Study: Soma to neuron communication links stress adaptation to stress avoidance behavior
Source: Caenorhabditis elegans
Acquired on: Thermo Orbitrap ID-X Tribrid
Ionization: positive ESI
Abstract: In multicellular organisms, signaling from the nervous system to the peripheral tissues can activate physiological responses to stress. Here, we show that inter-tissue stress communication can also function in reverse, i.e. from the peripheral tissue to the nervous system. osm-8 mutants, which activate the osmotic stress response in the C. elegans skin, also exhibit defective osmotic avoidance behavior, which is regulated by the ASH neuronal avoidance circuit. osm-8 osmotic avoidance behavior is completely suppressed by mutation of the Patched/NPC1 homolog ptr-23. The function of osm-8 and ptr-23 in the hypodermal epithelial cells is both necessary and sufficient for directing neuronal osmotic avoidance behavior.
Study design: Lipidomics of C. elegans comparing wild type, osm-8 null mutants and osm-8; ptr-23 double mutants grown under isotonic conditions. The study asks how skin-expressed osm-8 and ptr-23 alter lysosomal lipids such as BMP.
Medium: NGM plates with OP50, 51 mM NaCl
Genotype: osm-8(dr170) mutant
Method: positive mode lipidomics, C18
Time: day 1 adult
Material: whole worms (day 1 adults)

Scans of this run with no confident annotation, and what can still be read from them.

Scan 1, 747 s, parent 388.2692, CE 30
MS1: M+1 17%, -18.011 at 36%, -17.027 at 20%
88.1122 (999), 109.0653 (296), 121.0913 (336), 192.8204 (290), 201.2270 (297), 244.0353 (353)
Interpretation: Best ion formula, uncertain: C20H38NO6+.
Fragment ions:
- 88.1122: C5H14N+
- 109.0653: C7H9O+

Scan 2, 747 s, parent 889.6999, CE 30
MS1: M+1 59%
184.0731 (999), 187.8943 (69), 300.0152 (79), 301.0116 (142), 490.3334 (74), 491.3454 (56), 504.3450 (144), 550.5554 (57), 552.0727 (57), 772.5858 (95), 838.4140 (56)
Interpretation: A weak lead: PS O-43:2, C49H94NO9P, [M+NH4]+. This scan alone may not settle the call.
Fragment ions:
- 184.0731: C5H15NO4P+
- 504.3450: C26H51NO6P+
- 550.5554: C36H72NO2+

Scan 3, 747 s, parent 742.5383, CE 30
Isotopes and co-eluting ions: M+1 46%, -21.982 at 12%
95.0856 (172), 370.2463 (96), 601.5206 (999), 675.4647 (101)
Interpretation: Best ion formula, uncertain: C41H77NO8P+.
